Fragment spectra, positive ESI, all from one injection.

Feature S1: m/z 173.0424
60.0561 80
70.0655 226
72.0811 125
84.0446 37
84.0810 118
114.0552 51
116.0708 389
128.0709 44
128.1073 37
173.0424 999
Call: No confident formula. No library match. Retention 0.3 min.

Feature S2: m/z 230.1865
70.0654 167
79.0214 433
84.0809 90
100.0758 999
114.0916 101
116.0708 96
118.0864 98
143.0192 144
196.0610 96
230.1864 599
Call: Ion C11H24N3O2+, likely [M+H]+ of C11H23N3O2; structure open. Confidence 0.81. Retention 0.3 min.
Peak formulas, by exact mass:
230.1864 = C11H24N3O2+ (precursor)
118.0864 = C5H12NO2+
116.0708 = C5H10NO2+
114.0916 = C6H12NO+
100.0758 = C5H10NO+
84.0809 = C5H10N+
70.0654 = C4H8N+

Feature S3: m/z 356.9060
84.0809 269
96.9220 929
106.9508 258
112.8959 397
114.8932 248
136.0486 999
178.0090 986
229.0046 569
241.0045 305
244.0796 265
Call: Low-mass fragments fit 84.0809 C5H10N+. No confident formula. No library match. Retention 0.2 min.
